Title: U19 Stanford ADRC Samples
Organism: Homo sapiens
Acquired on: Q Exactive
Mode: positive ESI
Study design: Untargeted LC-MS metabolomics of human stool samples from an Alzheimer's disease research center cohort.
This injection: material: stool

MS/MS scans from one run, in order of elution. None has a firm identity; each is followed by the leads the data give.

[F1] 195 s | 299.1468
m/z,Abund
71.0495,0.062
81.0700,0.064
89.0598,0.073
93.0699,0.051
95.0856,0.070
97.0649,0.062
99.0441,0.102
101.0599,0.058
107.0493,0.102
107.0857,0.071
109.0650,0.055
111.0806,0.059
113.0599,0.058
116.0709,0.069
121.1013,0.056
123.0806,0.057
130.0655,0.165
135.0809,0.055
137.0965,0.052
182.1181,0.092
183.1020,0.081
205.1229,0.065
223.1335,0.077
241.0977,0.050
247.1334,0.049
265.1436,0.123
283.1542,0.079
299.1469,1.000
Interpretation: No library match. Formula: undetermined. Low-mass fragments fit 137.0965 C9H13O+, 135.0809 C9H11O+, 130.0655 C9H8N+, 123.0806 C8H11O+, 121.1013 C9H13+, 116.0709 C5H10NO2+, 113.0599 C6H9O2+, 111.0806 C7H11O+, 109.0650 C7H9O+, 107.0857 C8H11+, 107.0493 C7H7O+, 101.0599 C5H9O2+, 99.0441 C5H7O2+, 97.0649 C6H9O+, 95.0856 C7H11+, 93.0699 C7H9+, 89.0598 C4H9O2+, 81.0700 C6H9+, 71.0495 C4H7O+. Possible markers: 130.0655 (indole methylene), 89.0598 (polyethylene glycol unit).

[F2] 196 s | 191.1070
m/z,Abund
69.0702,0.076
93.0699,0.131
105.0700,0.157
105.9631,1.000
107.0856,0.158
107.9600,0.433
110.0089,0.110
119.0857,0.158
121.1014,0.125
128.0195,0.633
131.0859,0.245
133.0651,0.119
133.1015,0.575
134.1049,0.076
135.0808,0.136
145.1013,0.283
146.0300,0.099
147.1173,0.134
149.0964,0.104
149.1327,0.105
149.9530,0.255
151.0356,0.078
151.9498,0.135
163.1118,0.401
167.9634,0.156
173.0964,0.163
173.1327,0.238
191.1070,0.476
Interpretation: The ion is C12H15O2+. A better scan would help confirm this.

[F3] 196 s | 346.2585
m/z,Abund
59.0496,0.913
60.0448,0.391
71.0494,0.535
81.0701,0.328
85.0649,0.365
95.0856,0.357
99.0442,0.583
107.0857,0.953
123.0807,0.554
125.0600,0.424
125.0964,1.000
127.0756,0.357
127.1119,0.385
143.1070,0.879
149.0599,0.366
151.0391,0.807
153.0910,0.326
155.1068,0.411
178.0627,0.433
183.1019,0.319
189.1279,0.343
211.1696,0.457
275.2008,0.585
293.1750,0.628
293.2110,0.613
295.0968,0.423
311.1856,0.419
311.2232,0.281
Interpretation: Ion formula probably C18H36NO5+. (p = 0.80).
Peaks: 59.0496 = C3H7O+ | 71.0494 = C4H7O+ | 81.0701 = C6H9+ | 85.0649 = C5H9O+ | 95.0856 = C7H11+ | 99.0442 = C5H7O2+ | 107.0857 = C8H11+ | 123.0807 = C8H11O+ | 125.0600 = C7H9O2+ | 125.0964 = C8H13O+ | 127.0756 = C7H11O2+ | 127.1119 = C8H15O+ | 143.1070 = C8H15O2+ | 149.0599 = C9H9O2+ | 151.0391 = C8H7O3+ | 153.0910 = C9H13O2+ | 155.1068 = C9H15O2+ | 183.1019 = C10H15O3+ | 189.1279 = C13H17O+ | 211.1696 = C13H23O2+ | 275.2008 = C18H27O2+ loss of H9NO3 | 293.2110 = C18H29O3+ loss of 2 H2O + NH3 | 311.2232 = C18H31O4+ loss of H2O + NH3

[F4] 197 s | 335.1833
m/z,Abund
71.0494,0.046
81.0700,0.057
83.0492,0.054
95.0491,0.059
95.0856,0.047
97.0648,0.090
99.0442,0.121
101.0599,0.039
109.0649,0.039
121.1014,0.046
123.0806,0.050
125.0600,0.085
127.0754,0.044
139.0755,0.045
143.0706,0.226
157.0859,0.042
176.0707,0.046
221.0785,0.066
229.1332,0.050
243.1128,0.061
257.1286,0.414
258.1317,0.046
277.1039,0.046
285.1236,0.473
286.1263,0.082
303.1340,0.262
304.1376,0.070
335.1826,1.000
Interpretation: Ion formula probably C17H28NaO5+. This ion alone may not settle the call.

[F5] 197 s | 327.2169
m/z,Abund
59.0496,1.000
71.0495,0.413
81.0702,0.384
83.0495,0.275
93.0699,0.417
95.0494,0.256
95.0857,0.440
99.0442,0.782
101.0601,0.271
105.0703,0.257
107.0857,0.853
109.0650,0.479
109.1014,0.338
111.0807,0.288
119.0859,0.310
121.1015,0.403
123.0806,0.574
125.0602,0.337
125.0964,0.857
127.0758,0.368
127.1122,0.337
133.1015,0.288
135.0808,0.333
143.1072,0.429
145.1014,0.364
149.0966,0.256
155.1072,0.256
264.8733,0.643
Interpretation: Likely formula C18H30O5 ([M+H]+, ion C18H31O5+). (p = 0.82).
Peaks: 59.0496 = C3H7O+ | 71.0495 = C4H7O+ | 81.0702 = C6H9+ | 83.0495 = C5H7O+ | 93.0699 = C7H9+ | 95.0494 = C6H7O+ | 95.0857 = C7H11+ | 99.0442 = C5H7O2+ | 101.0601 = C5H9O2+ | 105.0703 = C8H9+ | 107.0857 = C8H11+ | 109.0650 = C7H9O+ | 109.1014 = C8H13+ | 111.0807 = C7H11O+ | 119.0859 = C9H11+ | 121.1015 = C9H13+ | 123.0806 = C8H11O+ | 125.0602 = C7H9O2+ | 125.0964 = C8H13O+ | 127.0758 = C7H11O2+ | 127.1122 = C8H15O+ | 133.1015 = C10H13+ | 135.0808 = C9H11O+ | 143.1072 = C8H15O2+ | 145.1014 = C11H13+ | 149.0966 = C10H13O+ | 155.1072 = C9H15O2+

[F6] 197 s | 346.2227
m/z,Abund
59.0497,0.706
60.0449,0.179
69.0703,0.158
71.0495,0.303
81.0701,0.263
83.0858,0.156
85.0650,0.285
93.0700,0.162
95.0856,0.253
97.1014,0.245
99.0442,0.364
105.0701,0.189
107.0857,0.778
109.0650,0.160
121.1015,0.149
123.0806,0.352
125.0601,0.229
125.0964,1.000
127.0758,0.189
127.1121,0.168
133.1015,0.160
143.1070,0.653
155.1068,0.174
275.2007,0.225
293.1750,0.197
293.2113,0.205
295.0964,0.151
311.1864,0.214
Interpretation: Likely formula C17H28O6 ([M+NH4]+, ion C17H32NO6+). (p = 0.84).
Peaks: 59.0497 = C3H7O+ | 69.0703 = C5H9+ | 71.0495 = C4H7O+ | 81.0701 = C6H9+ | 83.0858 = C6H11+ | 85.0650 = C5H9O+ | 93.0700 = C7H9+ | 95.0856 = C7H11+ | 97.1014 = C7H13+ | 99.0442 = C5H7O2+ | 105.0701 = C8H9+ | 107.0857 = C8H11+ | 109.0650 = C7H9O+ | 121.1015 = C9H13+ | 123.0806 = C8H11O+ | 125.0601 = C7H9O2+ | 125.0964 = C8H13O+ | 127.0758 = C7H11O2+ | 127.1121 = C8H15O+ | 133.1015 = C10H13+ | 143.1070 = C8H15O2+ | 155.1068 = C9H15O2+ | 293.1750 = C17H25O4+ loss of 2 H2O + NH3 | 311.1864 = C17H27O5+ loss of H2O + NH3

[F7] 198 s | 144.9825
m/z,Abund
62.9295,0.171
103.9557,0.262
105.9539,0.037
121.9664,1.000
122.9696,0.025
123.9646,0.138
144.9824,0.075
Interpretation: Likely inorganic or metal-containing ion. (p = 0.80)

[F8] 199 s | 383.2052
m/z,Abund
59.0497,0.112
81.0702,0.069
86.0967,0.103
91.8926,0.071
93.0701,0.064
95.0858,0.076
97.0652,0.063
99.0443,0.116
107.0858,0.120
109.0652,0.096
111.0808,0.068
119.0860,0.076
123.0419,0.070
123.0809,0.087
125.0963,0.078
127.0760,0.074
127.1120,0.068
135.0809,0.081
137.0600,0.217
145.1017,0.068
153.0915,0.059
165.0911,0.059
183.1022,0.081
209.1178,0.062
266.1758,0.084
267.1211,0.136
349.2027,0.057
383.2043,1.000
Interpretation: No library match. Formula: undetermined. Low-mass fragments fit 153.0915 C9H13O2+, 145.1017 C11H13+, 135.0809 C9H11O+, 127.1120 C8H15O+, 127.0760 C7H11O2+, 125.0963 C8H13O+, 123.0809 C8H11O+, 119.0860 C9H11+, 111.0808 C7H11O+, 109.0652 C7H9O+, 107.0858 C8H11+, 99.0443 C5H7O2+, 97.0652 C6H9O+, 95.0858 C7H11+, 93.0701 C7H9+, 86.0967 C5H12N+, 81.0702 C6H9+, 59.0497 C3H7O+. Possible markers: 86.0967 (leucine or isoleucine immonium).

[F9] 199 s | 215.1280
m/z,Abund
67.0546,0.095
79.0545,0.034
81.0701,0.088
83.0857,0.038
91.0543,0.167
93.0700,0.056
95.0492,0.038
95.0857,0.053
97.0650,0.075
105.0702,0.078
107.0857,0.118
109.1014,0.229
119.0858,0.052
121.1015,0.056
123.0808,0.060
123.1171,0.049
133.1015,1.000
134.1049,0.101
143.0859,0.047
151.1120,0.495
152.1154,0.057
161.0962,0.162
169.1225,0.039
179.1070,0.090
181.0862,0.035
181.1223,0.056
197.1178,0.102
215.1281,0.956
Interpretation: A weak lead: FA 11:2;O2, C11H18O4, [M+H]+. (p = 0.60).
Peaks: 67.0546 = C5H7+ | 81.0701 = C6H9+ | 91.0543 = C7H7+ | 93.0700 = C7H9+ | 95.0857 = C7H11+ | 97.0650 = C6H9O+ | 105.0702 = C8H9+ | 107.0857 = C8H11+ | 109.1014 = C8H13+ | 119.0858 = C9H11+ loss of C2H8O4 | 121.1015 = C9H13+ loss of C2H6O4 | 123.0808 = C8H11O+ loss of C3H8O3 | 123.1171 = C9H15+ loss of C2H4O4 | 133.1015 = C10H13+ loss of CH6O4 | 143.0859 = C11H11+ loss of H8O4 | 151.1120 = C10H15O+ loss of CH2O2 + H2O | 161.0962 = C11H13O+ loss of 3 H2O | 179.1070 = C11H15O2+ loss of 2 H2O | 197.1178 = C11H17O3+ loss of H2O | 215.1281 = precursor

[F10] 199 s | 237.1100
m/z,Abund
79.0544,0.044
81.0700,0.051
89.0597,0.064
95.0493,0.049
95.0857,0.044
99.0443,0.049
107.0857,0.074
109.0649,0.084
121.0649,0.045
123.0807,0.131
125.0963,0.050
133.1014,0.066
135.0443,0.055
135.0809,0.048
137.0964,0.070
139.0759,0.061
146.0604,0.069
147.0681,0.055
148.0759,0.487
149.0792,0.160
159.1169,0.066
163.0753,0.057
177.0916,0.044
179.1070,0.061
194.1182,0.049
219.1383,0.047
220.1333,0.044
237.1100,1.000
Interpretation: The ion is C11H18NaO4+. This ion alone may not settle the call. (p = 0.98).
Peaks: 79.0544 = C6H7+ | 81.0700 = C6H9+ | 89.0597 = C4H9O2+ | 95.0493 = C6H7O+ | 95.0857 = C7H11+ | 99.0443 = C5H7O2+ | 107.0857 = C8H11+ | 109.0649 = C7H9O+ | 121.0649 = C8H9O+ | 123.0807 = C8H11O+ | 125.0963 = C8H13O+ | 133.1014 = C10H13+ | 135.0443 = C8H7O2+ | 135.0809 = C9H11O+ | 137.0964 = C9H13O+ | 139.0759 = C8H11O2+ loss of C3H7NaO2 | 163.0753 = C10H11O2+ loss of CH7NaO2 | 177.0916 = C11H13O2+ loss of H5NaO2 | 179.1070 = C11H15O2+ loss of H3NaO2 | 237.1100 = precursor

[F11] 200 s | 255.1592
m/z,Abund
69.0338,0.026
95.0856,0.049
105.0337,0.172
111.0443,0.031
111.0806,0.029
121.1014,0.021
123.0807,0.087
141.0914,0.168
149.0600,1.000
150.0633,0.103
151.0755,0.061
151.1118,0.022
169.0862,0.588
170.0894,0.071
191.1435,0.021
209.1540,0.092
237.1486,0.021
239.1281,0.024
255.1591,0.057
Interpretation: Likely formula C14H22O4 ([M+H]+, ion C14H23O4+). Some main peaks are unassigned, so the spectrum may be mixed.

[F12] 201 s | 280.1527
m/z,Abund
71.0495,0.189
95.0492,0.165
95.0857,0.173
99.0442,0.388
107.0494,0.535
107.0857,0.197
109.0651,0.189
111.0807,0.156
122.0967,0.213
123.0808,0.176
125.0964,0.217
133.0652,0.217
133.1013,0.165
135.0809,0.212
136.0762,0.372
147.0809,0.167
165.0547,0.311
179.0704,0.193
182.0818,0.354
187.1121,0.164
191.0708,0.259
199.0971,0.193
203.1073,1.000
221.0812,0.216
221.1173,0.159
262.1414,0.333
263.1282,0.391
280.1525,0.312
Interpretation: Likely formula C13H23NO4 ([M+Na]+, ion C13H23NNaO4+). This ion alone may not settle the call. (p = 0.73).
Peaks: 71.0495 = C4H7O+ | 95.0492 = C6H7O+ | 95.0857 = C7H11+ | 99.0442 = C5H7O2+ | 107.0494 = C7H7O+ | 107.0857 = C8H11+ | 109.0651 = C7H9O+ | 111.0807 = C7H11O+ | 122.0967 = C8H12N+ | 123.0808 = C8H11O+ | 125.0964 = C8H13O+ | 133.0652 = C9H9O+ | 133.1013 = C10H13+ | 135.0809 = C9H11O+ | 136.0762 = C8H10NO+ | 147.0809 = C10H11O+ | 179.0704 = C10H11O3+ | 182.0818 = C9H12NO3+ loss of C4H11NaO | 187.1121 = C13H15O+ loss of H8NNaO3 | 199.0971 = C10H15O4+ loss of C3H8NNa | 203.1073 = C13H15O2+ loss of H8NNaO2 | 221.1173 = C13H17O3+ loss of H6NNaO | 262.1414 = C13H21NNaO3+ loss of H2O | 280.1525 = precursor

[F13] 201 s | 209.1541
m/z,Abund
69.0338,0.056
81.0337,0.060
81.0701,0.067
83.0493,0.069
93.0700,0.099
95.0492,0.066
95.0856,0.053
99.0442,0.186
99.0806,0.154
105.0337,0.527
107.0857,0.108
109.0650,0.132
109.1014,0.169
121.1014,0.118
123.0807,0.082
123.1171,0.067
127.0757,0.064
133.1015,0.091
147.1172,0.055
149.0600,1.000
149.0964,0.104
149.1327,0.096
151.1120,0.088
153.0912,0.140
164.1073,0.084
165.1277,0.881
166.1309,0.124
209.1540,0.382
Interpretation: Likely formula C13H20O2 ([M+H]+, ion C13H21O2+). (p = 0.89).
Peaks: 69.0338 = C4H5O+ | 81.0337 = C5H5O+ | 81.0701 = C6H9+ | 83.0493 = C5H7O+ | 93.0700 = C7H9+ | 95.0492 = C6H7O+ | 95.0856 = C7H11+ | 99.0442 = C5H7O2+ | 99.0806 = C6H11O+ | 105.0337 = C7H5O+ | 107.0857 = C8H11+ | 109.0650 = C7H9O+ | 109.1014 = C8H13+ | 121.1014 = C9H13+ loss of C4H8O2 | 123.0807 = C8H11O+ loss of C5H10O | 123.1171 = C9H15+ loss of C4H6O2 | 127.0757 = C7H11O2+ loss of C6H10 | 133.1015 = C10H13+ loss of C3H8O2 | 147.1172 = C11H15+ loss of C2H6O2 | 149.0964 = C10H13O+ loss of C3H8O | 149.1327 = C11H17+ loss of C2H4O2 | 151.1120 = C10H15O+ loss of C3H6O | 153.0912 = C9H13O2+ loss of C4H8 | 165.1277 = C11H17O+ loss of C2H4O | 209.1540 = precursor

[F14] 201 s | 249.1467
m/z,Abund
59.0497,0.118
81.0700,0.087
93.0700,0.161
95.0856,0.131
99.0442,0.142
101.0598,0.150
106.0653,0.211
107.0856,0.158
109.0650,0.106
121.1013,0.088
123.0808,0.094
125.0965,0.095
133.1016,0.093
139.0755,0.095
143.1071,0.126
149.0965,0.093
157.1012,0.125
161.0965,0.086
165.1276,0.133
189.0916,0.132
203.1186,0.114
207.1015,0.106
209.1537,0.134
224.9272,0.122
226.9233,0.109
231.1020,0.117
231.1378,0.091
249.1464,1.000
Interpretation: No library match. Formula: undetermined. Low-mass fragments fit 165.1276 C11H17O+, 157.1012 C12H13+, 143.1071 C8H15O2+, 125.0965 C8H13O+, 123.0808 C8H11O+, 121.1013 C9H13+, 109.0650 C7H9O+, 107.0856 C8H11+, 101.0598 C5H9O2+, 99.0442 C5H7O2+, 95.0856 C7H11+, 93.0700 C7H9+, 81.0700 C6H9+, 59.0497 C3H7O+.

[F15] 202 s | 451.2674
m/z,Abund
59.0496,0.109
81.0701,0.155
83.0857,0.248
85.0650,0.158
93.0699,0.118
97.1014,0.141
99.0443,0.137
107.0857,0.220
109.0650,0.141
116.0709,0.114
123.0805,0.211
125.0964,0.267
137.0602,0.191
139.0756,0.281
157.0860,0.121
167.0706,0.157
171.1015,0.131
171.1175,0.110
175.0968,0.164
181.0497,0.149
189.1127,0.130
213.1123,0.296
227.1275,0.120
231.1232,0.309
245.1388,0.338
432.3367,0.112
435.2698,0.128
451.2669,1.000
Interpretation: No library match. Formula: undetermined. Low-mass fragments fit 171.1175 C13H15+, 157.0860 C8H13O3+, 137.0602 C8H9O2+, 125.0964 C8H13O+, 123.0805 C8H11O+, 116.0709 C5H10NO2+, 109.0650 C7H9O+, 107.0857 C8H11+, 99.0443 C5H7O2+, 97.1014 C7H13+, 93.0699 C7H9+, 85.0650 C5H9O+, 83.0857 C6H11+, 81.0701 C6H9+, 59.0496 C3H7O+.

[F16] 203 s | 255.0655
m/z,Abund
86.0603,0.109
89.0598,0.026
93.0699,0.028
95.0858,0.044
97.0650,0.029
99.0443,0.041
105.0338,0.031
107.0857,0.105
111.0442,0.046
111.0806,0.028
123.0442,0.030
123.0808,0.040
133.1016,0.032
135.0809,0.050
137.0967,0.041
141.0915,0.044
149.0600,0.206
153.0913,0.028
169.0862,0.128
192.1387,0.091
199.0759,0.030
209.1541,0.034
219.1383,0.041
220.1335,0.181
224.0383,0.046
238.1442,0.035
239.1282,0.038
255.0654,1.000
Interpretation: Ion formula probably C15H11O4+. A better scan would help confirm this.

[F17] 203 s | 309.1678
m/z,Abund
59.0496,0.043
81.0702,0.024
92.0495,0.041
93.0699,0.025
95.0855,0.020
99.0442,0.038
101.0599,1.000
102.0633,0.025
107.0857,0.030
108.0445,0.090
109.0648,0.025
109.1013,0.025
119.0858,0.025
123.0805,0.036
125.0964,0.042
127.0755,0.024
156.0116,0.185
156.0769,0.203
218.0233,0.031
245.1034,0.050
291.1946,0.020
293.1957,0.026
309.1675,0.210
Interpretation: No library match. Formula: undetermined. Low-mass fragments fit 156.0769 C6H10N3O2+, 108.0445 C6H6NO+, 101.0599 C5H9O2+.

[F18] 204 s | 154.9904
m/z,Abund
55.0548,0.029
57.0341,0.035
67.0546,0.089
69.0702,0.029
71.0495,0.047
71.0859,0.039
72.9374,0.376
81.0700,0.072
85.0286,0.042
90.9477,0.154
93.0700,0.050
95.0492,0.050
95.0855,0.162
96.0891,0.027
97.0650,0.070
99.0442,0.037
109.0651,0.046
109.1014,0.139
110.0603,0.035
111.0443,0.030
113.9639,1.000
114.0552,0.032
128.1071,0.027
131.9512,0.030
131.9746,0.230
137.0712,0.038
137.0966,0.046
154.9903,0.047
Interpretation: Reads as iron adduct ion (FeC4H7N2O+). (p = 0.96)

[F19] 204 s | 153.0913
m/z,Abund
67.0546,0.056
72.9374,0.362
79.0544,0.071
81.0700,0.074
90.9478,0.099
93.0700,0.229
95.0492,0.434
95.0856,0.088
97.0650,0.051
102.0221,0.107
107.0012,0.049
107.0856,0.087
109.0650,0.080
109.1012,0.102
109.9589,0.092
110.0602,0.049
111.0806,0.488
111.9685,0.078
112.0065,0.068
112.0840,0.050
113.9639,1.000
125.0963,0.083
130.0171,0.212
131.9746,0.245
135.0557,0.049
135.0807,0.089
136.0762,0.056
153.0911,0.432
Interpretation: Likely formula C9H12O2 ([M+H]+, ion C9H13O2+).
